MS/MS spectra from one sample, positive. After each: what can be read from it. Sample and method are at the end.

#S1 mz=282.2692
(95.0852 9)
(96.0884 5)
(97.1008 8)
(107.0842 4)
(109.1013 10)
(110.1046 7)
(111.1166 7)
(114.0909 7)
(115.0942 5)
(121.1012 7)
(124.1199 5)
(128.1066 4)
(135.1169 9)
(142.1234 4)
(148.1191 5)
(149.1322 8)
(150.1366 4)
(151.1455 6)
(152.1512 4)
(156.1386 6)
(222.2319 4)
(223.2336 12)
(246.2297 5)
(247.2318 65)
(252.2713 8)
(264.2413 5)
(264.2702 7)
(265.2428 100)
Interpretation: Best ion formula, uncertain: C18H34NO+. What was isolated is the M+2 isotope of that ion. RT 21.2 min.

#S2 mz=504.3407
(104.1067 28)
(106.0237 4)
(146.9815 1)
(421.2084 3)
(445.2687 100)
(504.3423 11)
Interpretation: A weak lead: LPC O-16:0, C24H52NO6P, [M+Na]+. (p = 0.62). RT 21.4 min.
Peak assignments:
104.1067 C5H14NO+
445.2687 C21H43NaO6P+ (loss of C3H9N)
504.3423 C24H52NNaO6P+ precursor

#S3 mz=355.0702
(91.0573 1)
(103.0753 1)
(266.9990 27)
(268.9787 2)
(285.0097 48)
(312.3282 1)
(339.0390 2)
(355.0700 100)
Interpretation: Likely siloxane background ion. (p = 0.95). RT 21.6 min.

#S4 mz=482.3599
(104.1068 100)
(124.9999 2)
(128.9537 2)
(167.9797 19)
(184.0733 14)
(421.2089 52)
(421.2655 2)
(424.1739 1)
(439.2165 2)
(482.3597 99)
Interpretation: Likely the lipid LPC O-16:0 (C24H52NO6P, [M+H]+). (p = 0.77). RT 22.0 min.
Peak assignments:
104.1068 C5H14NO+
184.0733 C5H15NO4P+
482.3597 C24H53NO6P+ precursor

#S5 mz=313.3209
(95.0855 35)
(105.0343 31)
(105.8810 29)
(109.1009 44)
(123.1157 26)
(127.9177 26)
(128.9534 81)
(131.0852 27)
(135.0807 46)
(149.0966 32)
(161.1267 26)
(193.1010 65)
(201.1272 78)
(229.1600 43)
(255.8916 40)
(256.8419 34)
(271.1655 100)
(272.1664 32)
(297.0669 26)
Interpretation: Ion formula C19H41N2O+; adduct and structure open. A better scan would help confirm this. RT 22.3 min.

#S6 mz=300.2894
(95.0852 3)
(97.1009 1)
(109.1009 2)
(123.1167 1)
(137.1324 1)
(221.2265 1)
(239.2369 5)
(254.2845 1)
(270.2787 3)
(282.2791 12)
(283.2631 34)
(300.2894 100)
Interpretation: [M+H]+ of C18H37NO2; probably Palmitoylethanolamide, CCCCCCCCCCCCCCCC(=O)NCCO or a near isomer. Class: Organonitrogen compounds. (p = 0.74). RT 22.7 min.
Peak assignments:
95.0852 C7H11+
109.1009 C8H13+
239.2369 C16H31O+ (loss of C2H7NO)
270.2787 C17H36NO+ (loss of CH2O)
282.2791 C18H36NO+ (loss of H2O)
283.2631 C18H35O2+ (loss of NH3)
300.2894 C18H38NO2+ precursor
Chance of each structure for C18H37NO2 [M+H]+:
Palmitoylethanolamide, CCCCCCCCCCCCCCCC(=O)NCCO, p=74%
2-aminoethyl hexadecanoate, CCCCCCCCCCCCCCCC(=O)OCCN, p=4%
not listed, p=22%

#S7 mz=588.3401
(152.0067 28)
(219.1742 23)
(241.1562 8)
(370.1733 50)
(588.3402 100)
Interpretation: Likely CC(C)(C)c1cc(Cn2c(=O)[nH]c(=O)n(Cc3cc(C(C)(C)C)c(O)c(C(C)(C)C)c3)c2=O)cc(C(C)(C)C)c1O (C33H47N3O5, [M+Na]+). Class: Benzene and substituted derivatives. (p = 0.75). RT 22.7 min.
Peak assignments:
152.0067 C3H3N3NaO3+
219.1742 C15H23O+ (piece *Cc1cc(C(C)(C)C)c(O)c(C(C)(C)C)c1)
241.1562 C15H22NaO+
370.1733 C18H25N3NaO4+
588.3402 C33H47N3NaO5+ precursor
Chance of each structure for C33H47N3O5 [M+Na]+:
CC(C)(C)c1cc(Cn2c(=O)[nH]c(=O)n(Cc3cc(C(C)(C)C)c(O)c(C(C)(C)C)c3)c2=O)cc(C(C)(C)C)c1O, p=75%
not listed, p=25%

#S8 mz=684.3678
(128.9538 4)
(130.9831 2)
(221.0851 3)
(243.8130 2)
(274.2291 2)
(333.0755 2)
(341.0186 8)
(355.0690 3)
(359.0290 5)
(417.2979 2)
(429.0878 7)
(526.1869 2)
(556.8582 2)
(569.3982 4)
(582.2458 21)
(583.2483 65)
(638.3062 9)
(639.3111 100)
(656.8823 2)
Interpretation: Likely siloxane background ion. A better scan would help confirm this. (p = 0.93). RT 23.4 min.

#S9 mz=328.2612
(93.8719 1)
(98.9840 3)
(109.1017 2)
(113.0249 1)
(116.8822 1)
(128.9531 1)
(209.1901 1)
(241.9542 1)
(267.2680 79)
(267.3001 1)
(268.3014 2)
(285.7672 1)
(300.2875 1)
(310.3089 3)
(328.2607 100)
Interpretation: A weak lead: FA 20:3 amide, C20H35NO, [M+Na]+. This ion alone may not settle the call. (p = 0.72). RT 23.7 min.

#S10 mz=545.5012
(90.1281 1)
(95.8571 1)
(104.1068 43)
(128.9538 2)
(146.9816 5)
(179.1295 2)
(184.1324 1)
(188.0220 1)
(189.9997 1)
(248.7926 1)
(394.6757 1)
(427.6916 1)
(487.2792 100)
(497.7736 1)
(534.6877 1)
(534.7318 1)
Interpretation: Best ion formula, uncertain: C33H66N2NaO2+. This ion alone may not settle the call. Some main peaks are unassigned, so the spectrum may be mixed. RT 23.9 min.

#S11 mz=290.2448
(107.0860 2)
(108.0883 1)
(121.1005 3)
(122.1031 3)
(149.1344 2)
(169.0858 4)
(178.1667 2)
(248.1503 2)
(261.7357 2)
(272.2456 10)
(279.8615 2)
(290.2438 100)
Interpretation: Best ion formula, uncertain: C17H33NNaO+. This ion alone may not settle the call. RT 23.9 min.

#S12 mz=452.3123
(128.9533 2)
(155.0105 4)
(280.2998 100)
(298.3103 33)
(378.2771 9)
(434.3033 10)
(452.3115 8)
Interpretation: A weak lead: LPE O-17:1, C22H46NO6P, [M+H]+. A better scan would help confirm this. (p = 0.57). RT 24.1 min.
Peak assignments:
280.2998 C19H38N+
298.3103 C19H40NO+
378.2771 C19H41NO4P+ (loss of C3H6O2)
434.3033 C22H45NO5P+ (loss of H2O)
452.3115 C22H47NO6P+ precursor

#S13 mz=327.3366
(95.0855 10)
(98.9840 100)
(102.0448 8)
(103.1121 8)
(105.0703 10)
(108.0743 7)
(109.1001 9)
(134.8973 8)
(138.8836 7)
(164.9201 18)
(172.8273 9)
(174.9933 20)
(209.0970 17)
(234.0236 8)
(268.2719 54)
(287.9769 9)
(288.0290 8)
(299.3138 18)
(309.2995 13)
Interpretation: Fragments with one fitting formula: 105.0703 C8H9+, 103.1121 C6H15O+, 95.0855 C7H11+. RT 24.3 min.

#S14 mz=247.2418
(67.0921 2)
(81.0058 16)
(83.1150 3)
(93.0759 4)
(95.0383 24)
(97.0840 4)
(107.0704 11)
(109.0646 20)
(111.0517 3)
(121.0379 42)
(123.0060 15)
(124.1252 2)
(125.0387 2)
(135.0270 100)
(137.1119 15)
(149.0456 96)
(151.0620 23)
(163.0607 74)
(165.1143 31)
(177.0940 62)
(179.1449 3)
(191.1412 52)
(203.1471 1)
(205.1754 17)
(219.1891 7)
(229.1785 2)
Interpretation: Ion formula C18H31+; adduct and structure open. A better scan would help confirm this. Some main peaks are unassigned, so the spectrum may be mixed. RT 24.4 min.

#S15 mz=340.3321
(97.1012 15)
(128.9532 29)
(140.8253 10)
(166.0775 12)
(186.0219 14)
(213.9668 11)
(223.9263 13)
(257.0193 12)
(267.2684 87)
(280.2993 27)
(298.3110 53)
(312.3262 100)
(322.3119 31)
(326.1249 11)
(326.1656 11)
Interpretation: Candidate ion formulas, none certain: C20H42N3O+ (score 0.63, explains 58%). If right, neutral C20H41N3O, [M+H]+. If C20H42N3O+: peaks explained: 298.3110 C19H40NO+, 280.2993 C19H38N+, 267.2684 C18H35O+, 97.1012 C7H13+. RT 24.5 min.

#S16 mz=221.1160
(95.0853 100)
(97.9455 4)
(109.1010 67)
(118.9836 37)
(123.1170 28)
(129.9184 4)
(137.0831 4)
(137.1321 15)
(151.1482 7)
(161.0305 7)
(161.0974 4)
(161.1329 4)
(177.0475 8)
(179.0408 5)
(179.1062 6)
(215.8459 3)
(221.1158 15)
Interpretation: Fragments with one fitting formula: 137.1321 C10H17+, 123.1170 C9H15+, 109.1010 C8H13+, 95.0853 C7H11+. RT 24.9 min.

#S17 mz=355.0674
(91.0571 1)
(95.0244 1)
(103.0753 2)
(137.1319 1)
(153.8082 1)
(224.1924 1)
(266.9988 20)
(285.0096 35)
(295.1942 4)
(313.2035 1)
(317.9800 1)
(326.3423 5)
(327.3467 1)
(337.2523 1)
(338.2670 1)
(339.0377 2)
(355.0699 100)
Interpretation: Likely siloxane background ion. (p = 0.95). RT 25.1 min.

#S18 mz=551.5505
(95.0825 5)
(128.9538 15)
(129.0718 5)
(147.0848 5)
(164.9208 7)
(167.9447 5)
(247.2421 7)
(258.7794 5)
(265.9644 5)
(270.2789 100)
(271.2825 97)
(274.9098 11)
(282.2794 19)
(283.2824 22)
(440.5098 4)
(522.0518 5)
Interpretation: Best ion formula, uncertain: C35H71N2O2+. Some main peaks are unassigned, so the spectrum may be mixed. RT 25.2 min.

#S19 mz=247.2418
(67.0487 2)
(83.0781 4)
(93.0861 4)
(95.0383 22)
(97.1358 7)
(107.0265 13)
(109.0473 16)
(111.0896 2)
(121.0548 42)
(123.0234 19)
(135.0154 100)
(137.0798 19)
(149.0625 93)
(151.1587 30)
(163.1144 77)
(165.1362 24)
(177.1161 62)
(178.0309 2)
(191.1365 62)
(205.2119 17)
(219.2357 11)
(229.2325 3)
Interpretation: Ion formula C18H31+; adduct and structure open. A better scan would help confirm this. Some main peaks are unassigned, so the spectrum may be mixed. RT 25.4 min.

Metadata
Sample origin: Homo sapiens
Mass spectrometer: LTQ Orbitrap Velos
Preparation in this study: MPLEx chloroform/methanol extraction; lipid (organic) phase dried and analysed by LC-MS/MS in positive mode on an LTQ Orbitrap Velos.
Method: lipidomics, positive mode
Time: 12 hours
Material: Calu-3 2B4 cells
Treatment: MERS-CoV delta4b mutant infection
Project: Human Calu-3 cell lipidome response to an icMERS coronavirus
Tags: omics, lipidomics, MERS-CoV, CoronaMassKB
